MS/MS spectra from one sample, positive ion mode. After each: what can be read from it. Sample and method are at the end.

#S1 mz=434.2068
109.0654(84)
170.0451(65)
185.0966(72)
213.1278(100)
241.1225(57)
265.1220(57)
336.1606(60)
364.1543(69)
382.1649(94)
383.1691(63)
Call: No formula scored well. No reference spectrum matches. RT 9.2 min.

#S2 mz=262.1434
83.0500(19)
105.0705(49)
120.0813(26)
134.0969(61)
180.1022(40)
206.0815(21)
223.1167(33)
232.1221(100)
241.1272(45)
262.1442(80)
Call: Ion formula probably C15H20NO3+. Estimated probability 0.57. RT 9.1 min.
Annotated peaks: m/z 83.0500 C5H7O+; m/z 105.0705 C8H9+; m/z 120.0813 C8H10N+; m/z 134.0969 C9H12N+; m/z 180.1022 C10H14NO2+; m/z 206.0815 C11H12NO3+; m/z 262.1442 precursor

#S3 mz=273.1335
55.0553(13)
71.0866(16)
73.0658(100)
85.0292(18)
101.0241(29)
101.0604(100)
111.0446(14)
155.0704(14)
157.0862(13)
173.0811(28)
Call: C13H21O6+; most likely C13H20O6 as [M+H]+. No structure assigned. A better scan would help confirm this. Estimated probability 0.76. RT 9.1 min.
Annotated peaks: m/z 55.0553 C4H7+; m/z 71.0866 C5H11+; m/z 73.0658 C4H9O+; m/z 85.0292 C4H5O2+; m/z 101.0241 C4H5O3+; m/z 101.0604 C5H9O2+; m/z 111.0446 C6H7O2+; m/z 155.0704 C8H11O3+; m/z 157.0862 C8H13O3+; m/z 173.0811 C8H13O4+

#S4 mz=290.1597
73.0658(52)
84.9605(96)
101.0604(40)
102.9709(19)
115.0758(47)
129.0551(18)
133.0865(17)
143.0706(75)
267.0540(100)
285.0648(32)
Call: C13H24NO6+; most likely C13H20O6 as [M+NH4]+. No structure assigned. A better scan would help confirm this. Estimated probability 0.89. RT 9.2 min.
Annotated peaks: m/z 73.0658 C4H9O+; m/z 101.0604 C5H9O2+; m/z 115.0758 C6H11O2+; m/z 129.0551 C6H9O3+; m/z 133.0865 C6H13O3+

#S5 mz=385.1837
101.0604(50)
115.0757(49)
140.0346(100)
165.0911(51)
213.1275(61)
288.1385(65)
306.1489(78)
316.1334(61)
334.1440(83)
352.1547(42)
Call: By mass alone: 140.0346 C6H6NO3+, 101.0604 C5H9O2+. No formula scored well. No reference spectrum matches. RT 9.2 min.

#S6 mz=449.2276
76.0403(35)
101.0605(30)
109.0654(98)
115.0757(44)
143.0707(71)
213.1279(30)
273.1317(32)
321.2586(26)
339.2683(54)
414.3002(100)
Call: Ion formula probably C23H33N2O7+. Estimated probability 0.56. RT 9.2 min.
Annotated peaks: m/z 76.0403 C2H6NO2+; m/z 101.0605 C5H9O2+; m/z 109.0654 C7H9O+; m/z 115.0757 C6H11O2+; m/z 213.1279 C15H17O+

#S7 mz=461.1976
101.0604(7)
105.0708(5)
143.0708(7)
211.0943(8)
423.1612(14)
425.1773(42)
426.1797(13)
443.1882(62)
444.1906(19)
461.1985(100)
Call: Mass differences fit H2O to 443.1882, 2 H2O to 425.1773. By mass alone: 105.0708 C8H9+, 101.0604 C5H9O2+. No formula scored well. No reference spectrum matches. RT 9.1 min.

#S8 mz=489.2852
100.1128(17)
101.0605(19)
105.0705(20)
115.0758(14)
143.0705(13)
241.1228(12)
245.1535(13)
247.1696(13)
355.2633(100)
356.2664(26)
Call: Ion formula probably C28H41O7+. Class: Steroids and steroid derivatives. Estimated probability 0.79. RT 9.0 min.
Annotated peaks: m/z 101.0605 C5H9O2+; m/z 105.0705 C8H9+; m/z 115.0758 C6H11O2+; m/z 241.1228 C16H17O2+; m/z 245.1535 C16H21O2+; m/z 247.1696 C16H23O2+; m/z 355.2633 C24H35O2+

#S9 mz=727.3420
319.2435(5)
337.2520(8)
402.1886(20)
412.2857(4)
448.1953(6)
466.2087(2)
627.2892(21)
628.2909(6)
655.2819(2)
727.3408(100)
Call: No formula scored well. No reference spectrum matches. RT 9.1 min.

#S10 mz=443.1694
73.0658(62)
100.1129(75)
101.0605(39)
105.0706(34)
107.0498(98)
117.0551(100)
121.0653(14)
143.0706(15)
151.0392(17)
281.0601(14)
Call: By mass alone: 117.0551 C5H9O3+, 107.0498 C7H7O+, 105.0706 C8H9+, 101.0605 C5H9O2+, 100.1129 C6H14N+, 73.0658 C4H9O+. No formula scored well. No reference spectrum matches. RT 9.2 min.

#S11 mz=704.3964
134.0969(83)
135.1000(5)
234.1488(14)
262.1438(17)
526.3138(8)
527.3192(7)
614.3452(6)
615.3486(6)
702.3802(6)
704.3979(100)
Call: By mass alone: 134.0969 C9H12N+. Formula candidates: C45H54NO6+ (93% of fragment height). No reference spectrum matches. RT 9.1 min.

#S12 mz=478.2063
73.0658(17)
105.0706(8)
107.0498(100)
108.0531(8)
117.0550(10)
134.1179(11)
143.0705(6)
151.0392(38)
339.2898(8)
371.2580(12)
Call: By mass alone: 134.1179 C6H16NO2+, 117.0550 C5H9O3+, 105.0706 C8H9+, 73.0658 C4H9O+. No formula scored well. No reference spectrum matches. RT 9.2 min.

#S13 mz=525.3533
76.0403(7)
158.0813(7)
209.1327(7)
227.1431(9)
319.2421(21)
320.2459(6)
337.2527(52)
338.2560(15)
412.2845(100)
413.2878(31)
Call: C28H49N2O7+; most likely C28H45NO7 as [M+NH4]+. No structure assigned. RT 9.2 min.

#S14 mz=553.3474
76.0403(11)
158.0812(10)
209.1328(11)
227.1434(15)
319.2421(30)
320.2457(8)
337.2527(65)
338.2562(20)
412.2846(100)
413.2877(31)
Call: Ion formula probably C29H49N2O8+. RT 9.1 min.

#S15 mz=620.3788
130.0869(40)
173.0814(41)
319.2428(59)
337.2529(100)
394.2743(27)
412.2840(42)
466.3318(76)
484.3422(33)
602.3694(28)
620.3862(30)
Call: Ion formula probably C34H54NO9+. Estimated probability 0.57. RT 9.2 min.
Annotated peaks: m/z 130.0869 C6H12NO2+; m/z 173.0814 C8H13O4+; m/z 319.2428 C24H31+; m/z 337.2529 C24H33O+; m/z 394.2743 C26H36NO2+; m/z 466.3318 C30H44NO3+; m/z 484.3422 C30H46NO4+; m/z 602.3694 C34H52NO8+; m/z 620.3862 precursor

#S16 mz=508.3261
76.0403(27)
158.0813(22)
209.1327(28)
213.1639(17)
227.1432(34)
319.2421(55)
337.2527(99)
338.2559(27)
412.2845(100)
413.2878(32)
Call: C28H46NO7+; most likely C28H45NO7 as [M+H]+. No structure assigned. RT 9.2 min.

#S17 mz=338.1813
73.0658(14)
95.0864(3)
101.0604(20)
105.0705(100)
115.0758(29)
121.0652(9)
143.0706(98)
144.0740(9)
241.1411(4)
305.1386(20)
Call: Ion formula probably C14H28NO8+. Another ion of the same compound would help confirm this. Estimated probability 0.67. RT 9.1 min.
Annotated peaks: m/z 73.0658 C4H9O+; m/z 101.0604 C5H9O2+; m/z 105.0705 C8H9+; m/z 115.0758 C6H11O2+; m/z 121.0652 C8H9O+

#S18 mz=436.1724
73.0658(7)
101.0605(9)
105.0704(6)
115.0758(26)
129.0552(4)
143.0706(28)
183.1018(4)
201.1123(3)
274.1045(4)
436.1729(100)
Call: C23H27NNaO6+; most likely C23H27NO6 as [M+Na]+. No structure assigned. Another ion of the same compound would help confirm this. Estimated probability 0.79. RT 9.1 min.
Annotated peaks: m/z 73.0658 C4H9O+; m/z 101.0605 C5H9O2+; m/z 105.0704 C8H9+; m/z 115.0758 C6H11O2+; m/z 129.0552 C6H9O3+; m/z 183.1018 C10H15O3+; m/z 201.1123 C10H17O4+; m/z 274.1045 C13H17NNaO4+; m/z 436.1729 precursor

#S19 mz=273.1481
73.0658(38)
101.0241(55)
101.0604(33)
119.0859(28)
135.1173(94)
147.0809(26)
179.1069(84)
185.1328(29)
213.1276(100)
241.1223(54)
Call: C17H21O3+; most likely C17H20O3 as [M+H]+. No structure assigned. Estimated probability 0.77. RT 9.2 min.
Annotated peaks: m/z 73.0658 C4H9O+; m/z 101.0241 C4H5O3+; m/z 101.0604 C5H9O2+; m/z 119.0859 C9H11+; m/z 135.1173 C10H15+; m/z 147.0809 C10H11O+; m/z 179.1069 C11H15O2+; m/z 185.1328 C14H17+; m/z 213.1276 C15H17O+; m/z 241.1223 C16H17O2+

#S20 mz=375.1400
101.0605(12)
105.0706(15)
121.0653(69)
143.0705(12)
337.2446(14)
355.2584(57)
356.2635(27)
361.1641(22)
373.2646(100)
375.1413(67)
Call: By mass alone: 105.0706 C8H9+, 101.0605 C5H9O2+. No formula scored well. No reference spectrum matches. RT 9.1 min.

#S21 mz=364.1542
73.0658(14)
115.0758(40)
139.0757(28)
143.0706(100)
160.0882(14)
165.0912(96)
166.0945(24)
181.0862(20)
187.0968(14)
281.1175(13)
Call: Composition C22H22NO4+; not identified further. A better scan would help confirm this. Estimated probability 0.90. RT 9.2 min.
Annotated peaks: m/z 73.0658 C4H9O+; m/z 115.0758 C6H11O2+; m/z 139.0757 C8H11O2+; m/z 160.0882 C11H12O+•; m/z 165.0912 C10H13O2+; m/z 181.0862 C10H13O3+; m/z 187.0968 C9H15O4+; m/z 281.1175 C18H17O3+

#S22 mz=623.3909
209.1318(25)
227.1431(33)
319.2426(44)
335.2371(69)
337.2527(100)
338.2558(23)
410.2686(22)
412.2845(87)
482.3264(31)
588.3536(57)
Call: C33H55N2O9+; most likely C33H51NO9 as [M+NH4]+. No structure assigned. Estimated probability 0.80. RT 9.0 min.
Annotated peaks: m/z 227.1431 C16H19O+; m/z 319.2426 C24H31+; m/z 335.2371 C24H31O+; m/z 337.2527 C24H33O+; m/z 410.2686 C23H38O6+•; m/z 412.2845 C26H38NO3+; m/z 482.3264 C30H44NO4+; m/z 588.3536 C33H50NO8+

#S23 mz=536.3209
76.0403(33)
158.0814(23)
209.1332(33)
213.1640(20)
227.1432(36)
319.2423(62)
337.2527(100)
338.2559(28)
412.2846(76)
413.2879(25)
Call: By mass alone: 76.0403 C2H6NO2+. No formula scored well. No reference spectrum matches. RT 9.1 min.

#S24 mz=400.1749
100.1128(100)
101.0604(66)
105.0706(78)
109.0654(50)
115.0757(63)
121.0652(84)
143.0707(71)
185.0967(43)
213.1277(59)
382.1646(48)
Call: C22H26NO6+; most likely C22H25NO6 as [M+H]+. No structure assigned. Estimated probability 0.90. RT 9.1 min.
Annotated peaks: m/z 100.1128 C6H14N+; m/z 101.0604 C5H9O2+; m/z 105.0706 C8H9+; m/z 109.0654 C7H9O+; m/z 115.0757 C6H11O2+; m/z 121.0652 C8H9O+; m/z 185.0967 C13H13O+; m/z 213.1277 C15H17O+; m/z 382.1646 C22H24NO5+

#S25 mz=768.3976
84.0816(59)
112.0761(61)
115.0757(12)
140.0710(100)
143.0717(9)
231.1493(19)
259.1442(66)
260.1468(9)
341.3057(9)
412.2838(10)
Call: By mass alone: 84.0816 C5H10N+. No formula scored well. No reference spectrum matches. RT 9.0 min.

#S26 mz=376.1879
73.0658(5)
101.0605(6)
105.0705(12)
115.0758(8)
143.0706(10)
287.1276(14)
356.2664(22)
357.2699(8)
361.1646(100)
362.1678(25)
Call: By mass alone: 105.0705 C8H9+, 101.0605 C5H9O2+. No formula scored well. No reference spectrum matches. RT 9.1 min.

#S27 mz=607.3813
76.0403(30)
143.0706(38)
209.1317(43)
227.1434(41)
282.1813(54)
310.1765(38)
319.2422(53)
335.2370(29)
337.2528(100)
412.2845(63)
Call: C30H51N6O7+; most likely C30H50N6O7 as [M+H]+. No structure assigned. Estimated probability 0.75. RT 9.2 min.
Ranked candidates for C30H50N6O7 [M+H]+: fusahexin, CC(C)CC1NC(=O)C(C)NC(=O)C(CC(C)C)NC(=O)C(CC(C)C)NC(=O)C2CCC3OC(C)C(NC1=O)C(=O)N32: 11%; other: 89%
Annotated peaks: m/z 76.0403 C2H6NO2+; m/z 227.1434 C16H19O+; m/z 282.1813 C14H24N3O3+; m/z 310.1765 C15H24N3O4+; m/z 319.2422 C24H31+; m/z 337.2528 C24H33O+

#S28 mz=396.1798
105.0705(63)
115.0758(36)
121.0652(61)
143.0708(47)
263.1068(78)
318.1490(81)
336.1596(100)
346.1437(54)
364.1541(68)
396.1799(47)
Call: C23H26NO5+; most likely C23H25NO5 as [M+H]+. No structure assigned. Estimated probability 0.76. RT 9.1 min.
Annotated peaks: m/z 105.0705 C8H9+; m/z 115.0758 C6H11O2+; m/z 121.0652 C8H9O+; m/z 263.1068 C18H15O2+; m/z 318.1490 C21H20NO2+; m/z 336.1596 C21H22NO3+; m/z 346.1437 C22H20NO3+; m/z 364.1541 C22H22NO4+; m/z 396.1799 precursor

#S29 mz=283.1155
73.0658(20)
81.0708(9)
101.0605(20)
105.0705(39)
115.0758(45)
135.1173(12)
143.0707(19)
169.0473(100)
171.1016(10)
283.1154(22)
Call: Ion formula probably C14H19O6+. The call may need more than this one scan. Estimated probability 0.67. RT 9.1 min.
Annotated peaks: m/z 73.0658 C4H9O+; m/z 81.0708 C6H9+; m/z 101.0605 C5H9O2+; m/z 105.0705 C8H9+; m/z 115.0758 C6H11O2+; m/z 135.1173 C10H15+; m/z 171.1016 C9H15O3+; m/z 283.1154 precursor

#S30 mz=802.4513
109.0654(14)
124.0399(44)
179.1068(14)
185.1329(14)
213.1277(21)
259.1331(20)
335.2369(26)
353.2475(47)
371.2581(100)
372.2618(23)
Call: No formula scored well. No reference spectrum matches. RT 9.2 min.

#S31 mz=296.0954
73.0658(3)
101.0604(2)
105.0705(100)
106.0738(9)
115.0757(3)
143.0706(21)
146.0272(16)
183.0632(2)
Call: Formula candidates: C14H18NO4S+ (83% of fragment height). Top candidate: [M+H]+ of C14H17NO4S. If C14H18NO4S+: assigned ions: 146.0272 C5H8NO2S+, 105.0705 C8H9+. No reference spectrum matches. RT 9.1 min.

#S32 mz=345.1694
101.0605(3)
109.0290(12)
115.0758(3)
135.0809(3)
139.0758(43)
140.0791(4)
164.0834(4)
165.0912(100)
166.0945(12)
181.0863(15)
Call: C20H25O5+; most likely C20H24O5 as [M+H]+. No structure assigned. Estimated probability 0.86. RT 9.2 min.
Annotated peaks: m/z 109.0290 C6H5O2+; m/z 139.0758 C8H11O2+; m/z 165.0912 C10H13O2+; m/z 181.0863 C10H13O3+

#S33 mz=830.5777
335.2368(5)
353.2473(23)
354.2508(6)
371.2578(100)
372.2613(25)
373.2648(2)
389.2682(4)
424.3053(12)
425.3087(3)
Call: Likely 3-Dehydrocholic acid, CC(CCC(=O)O)C1CCC2C3C(O)CC4CC(=O)CCC4(C)C3CC(O)C12C or a close isomer (C24H38O5, [2M+NH4]+). Class: Steroids and steroid derivatives. Another ion of the same compound would help confirm this. Estimated probability 0.82. RT 9.1 min.
Annotated peaks: m/z 335.2368 C24H31O+; m/z 353.2473 C24H33O2+; m/z 371.2578 C24H35O3+; m/z 389.2682 C24H37O4+

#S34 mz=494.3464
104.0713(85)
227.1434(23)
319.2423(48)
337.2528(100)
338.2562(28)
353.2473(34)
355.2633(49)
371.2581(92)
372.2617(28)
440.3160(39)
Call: Composition C28H48NO6+; not identified further. Some main peaks are unassigned, so the spectrum may be mixed. RT 9.1 min.

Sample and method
Organism: Fusarium fujikuroi
MS platform: Q Exactive
Treatment: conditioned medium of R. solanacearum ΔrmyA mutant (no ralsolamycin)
Material: culture extract
Medium: high-nitrogen ICI medium (60 mM NH4NO3)
Data set: Fusarium
Keywords: Co-Culture 10% ICI 100% ICI
